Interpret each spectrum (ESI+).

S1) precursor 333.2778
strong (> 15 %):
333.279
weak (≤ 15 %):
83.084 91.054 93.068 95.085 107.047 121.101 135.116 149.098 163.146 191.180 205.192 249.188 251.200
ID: The ion is C22H37O2+. Retention 478 s.

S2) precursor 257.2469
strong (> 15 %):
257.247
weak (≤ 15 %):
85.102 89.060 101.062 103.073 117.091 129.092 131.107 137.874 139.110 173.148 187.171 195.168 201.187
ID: The ion is C16H33O2+. May be an in-source fragment. Retention 461 s.

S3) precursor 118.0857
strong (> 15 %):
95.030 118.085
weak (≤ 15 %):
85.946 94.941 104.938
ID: Best ion formula, uncertain: C5H12NO2+. Retention 382 s.

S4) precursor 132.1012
strong (> 15 %):
86.096 [C5H12N+ (CH2O2 lost)] 115.963 120.027 132.100 [precursor]
weak (≤ 15 %):
74.939 90.054 97.012 102.104 105.066 111.018 111.126
ID: Likely formula C6H13NO2 ([M+H]+, ion C6H14NO2+). Class: Carboxylic acids and derivatives. A better scan would help confirm this. Retention 466 s.
Ranked candidates for C6H13NO2 [M+H]+: Leucine, CC(C)CC(N)C(=O)O 0.16; Isoleucine, CCC(C)C(N)C(=O)O 0.03; other 0.81

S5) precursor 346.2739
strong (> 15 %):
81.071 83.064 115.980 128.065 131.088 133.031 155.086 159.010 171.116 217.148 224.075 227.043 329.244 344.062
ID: Best ion formula, uncertain: C22H36NO2+. Some main peaks are unassigned, so the spectrum may be mixed. Retention 411 s.

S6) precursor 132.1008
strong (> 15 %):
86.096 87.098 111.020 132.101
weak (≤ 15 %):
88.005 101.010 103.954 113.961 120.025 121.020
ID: Best ion formula, uncertain: C6H14NO2+. A better scan would help confirm this. Retention 395 s.

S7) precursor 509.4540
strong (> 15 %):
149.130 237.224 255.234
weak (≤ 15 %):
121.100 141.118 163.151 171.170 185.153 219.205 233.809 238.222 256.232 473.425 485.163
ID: Best ion formula, uncertain: C32H61O4+. Retention 400 s.

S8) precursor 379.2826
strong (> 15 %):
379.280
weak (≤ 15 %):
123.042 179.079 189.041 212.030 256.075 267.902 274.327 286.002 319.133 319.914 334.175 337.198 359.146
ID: The ion is C21H40NaO4+. This ion alone may not settle the call. Retention 422 s.

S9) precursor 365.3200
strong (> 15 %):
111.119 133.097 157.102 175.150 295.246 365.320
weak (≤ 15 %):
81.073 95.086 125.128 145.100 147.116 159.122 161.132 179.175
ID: By mass alone: 161.132 C12H17+, 147.116 C11H15+, 145.100 C11H13+, 95.086 C7H11+. Retention 434 s.

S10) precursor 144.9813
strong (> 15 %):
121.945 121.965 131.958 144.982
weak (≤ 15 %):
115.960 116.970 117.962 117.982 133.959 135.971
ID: Reads as inorganic or metal-containing ion. Retention 433 s.

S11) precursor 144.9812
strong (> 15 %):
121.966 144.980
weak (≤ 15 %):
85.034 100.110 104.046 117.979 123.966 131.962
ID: Reads as inorganic or metal-containing ion. Retention 464 s.

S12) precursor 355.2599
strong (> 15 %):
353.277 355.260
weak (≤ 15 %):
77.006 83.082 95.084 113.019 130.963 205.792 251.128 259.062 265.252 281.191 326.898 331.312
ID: The ion is C22H36NaO2+. This ion alone may not settle the call. Retention 479 s.

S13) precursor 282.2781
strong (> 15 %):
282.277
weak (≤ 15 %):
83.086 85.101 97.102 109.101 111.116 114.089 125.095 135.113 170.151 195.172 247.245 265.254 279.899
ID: The ion is C18H36NO+. Retention 405 s.

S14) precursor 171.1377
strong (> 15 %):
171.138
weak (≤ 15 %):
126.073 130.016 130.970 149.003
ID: Likely formula C10H18O2 ([M+H]+, ion C10H19O2+). Retention 439 s.

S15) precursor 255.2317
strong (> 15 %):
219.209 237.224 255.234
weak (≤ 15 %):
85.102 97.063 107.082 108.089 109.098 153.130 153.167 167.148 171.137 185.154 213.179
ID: The ion is C16H31O2+. Retention 399 s.

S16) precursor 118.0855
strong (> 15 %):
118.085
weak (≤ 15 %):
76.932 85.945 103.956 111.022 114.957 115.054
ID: Best ion formula, uncertain: C5H12NO2+. A better scan would help confirm this. Retention 414 s.

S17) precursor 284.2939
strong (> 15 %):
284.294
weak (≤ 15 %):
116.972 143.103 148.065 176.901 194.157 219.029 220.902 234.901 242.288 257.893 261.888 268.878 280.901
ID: Best ion formula, uncertain: C18H38NO+. A better scan would help confirm this. Retention 468 s.

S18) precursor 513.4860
strong (> 15 %):
239.235 [C16H31O+] 240.241 257.246 [C16H33O2+] 275.257 [C16H35O3+]
weak (≤ 15 %):
89.060 95.084 99.118 137.129 165.163 [C12H21+] 241.238 258.250 276.262 385.656 511.272
ID: The ion is C32H65O4+. A better scan would help confirm this. Retention 460 s.

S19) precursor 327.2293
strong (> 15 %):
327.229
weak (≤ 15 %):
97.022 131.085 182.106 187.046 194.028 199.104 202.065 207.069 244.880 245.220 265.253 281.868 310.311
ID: Best ion formula, uncertain: C20H32NaO2+. A better scan would help confirm this. Retention 417 s.

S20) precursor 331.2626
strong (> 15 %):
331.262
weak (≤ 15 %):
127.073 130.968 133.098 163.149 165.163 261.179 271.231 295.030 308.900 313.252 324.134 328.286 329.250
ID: The ion is C22H35O2+. Retention 454 s.

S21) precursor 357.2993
strong (> 15 %):
247.240 [C18H31+ (C3H10O4 lost)] 265.252 [C18H33O+ (C3H8O3 lost)] 266.260 337.201 339.288 [C21H39O3+ (H2O lost)] 340.292
weak (≤ 15 %):
83.083 125.016 135.116 [C10H15+] 136.118 149.010 153.126 [C10H17O+] 177.165 184.958
ID: Likely formula C21H40O4 ([M+H]+, ion C21H41O4+). Retention 425 s.

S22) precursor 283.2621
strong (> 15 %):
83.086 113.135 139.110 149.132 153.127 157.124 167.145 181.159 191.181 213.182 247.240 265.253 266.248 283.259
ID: Mass differences fit 2 H2O to 247.240. By mass alone: 153.127 C10H17O+, 83.086 C6H11+. Retention 476 s.

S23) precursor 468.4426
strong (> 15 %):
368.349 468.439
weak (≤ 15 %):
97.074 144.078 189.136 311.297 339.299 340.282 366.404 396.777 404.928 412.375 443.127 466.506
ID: Best ion formula, uncertain: C29H58NO3+. A better scan would help confirm this. Retention 396 s.

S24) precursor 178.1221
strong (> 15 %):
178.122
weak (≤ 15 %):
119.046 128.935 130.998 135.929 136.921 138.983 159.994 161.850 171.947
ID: The ion is C11H16NO+. A better scan would help confirm this. Retention 415 s.

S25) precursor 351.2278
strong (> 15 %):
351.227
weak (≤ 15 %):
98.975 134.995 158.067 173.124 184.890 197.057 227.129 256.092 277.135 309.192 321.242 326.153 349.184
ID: Best ion formula, uncertain: C22H32NaO2+. This ion alone may not settle the call. Retention 409 s.

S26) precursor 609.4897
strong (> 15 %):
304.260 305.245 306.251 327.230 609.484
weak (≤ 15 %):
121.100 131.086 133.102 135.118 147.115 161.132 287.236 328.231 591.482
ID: By mass alone: 161.132 C12H17+, 131.086 C10H11+. Retention 419 s.

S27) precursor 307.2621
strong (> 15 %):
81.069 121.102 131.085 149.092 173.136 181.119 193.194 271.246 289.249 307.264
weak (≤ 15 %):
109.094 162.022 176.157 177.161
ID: The ion is C20H35O2+. Retention 467 s.

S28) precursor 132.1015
strong (> 15 %):
86.096 [C5H12N+ (CH2O2 lost)] 120.028 132.100 [precursor]
weak (≤ 15 %):
110.016 111.016 112.018 120.093 121.961
ID: Tentatively Leucine, CC(C)CC(N)C(=O)O or a related isomer (C6H13NO2, [M+H]+). Class: Carboxylic acids and derivatives. A better scan would help confirm this. Retention 428 s.
Ranked candidates for C6H13NO2 [M+H]+: Leucine, CC(C)CC(N)C(=O)O 0.58; Isoleucine, CCC(C)C(N)C(=O)O 0.08; other 0.34

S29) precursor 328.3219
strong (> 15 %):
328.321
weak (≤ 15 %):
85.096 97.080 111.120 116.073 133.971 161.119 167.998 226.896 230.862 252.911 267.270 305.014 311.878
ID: Best ion formula, uncertain: C20H42NO2+. A better scan would help confirm this. Retention 432 s.

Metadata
Organism: Mus musculus
Mass spectrometer: maXis
Study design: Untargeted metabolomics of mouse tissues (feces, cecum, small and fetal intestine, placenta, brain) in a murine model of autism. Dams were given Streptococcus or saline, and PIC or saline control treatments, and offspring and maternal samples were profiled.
Title: CalTech murine model autism study
Accession: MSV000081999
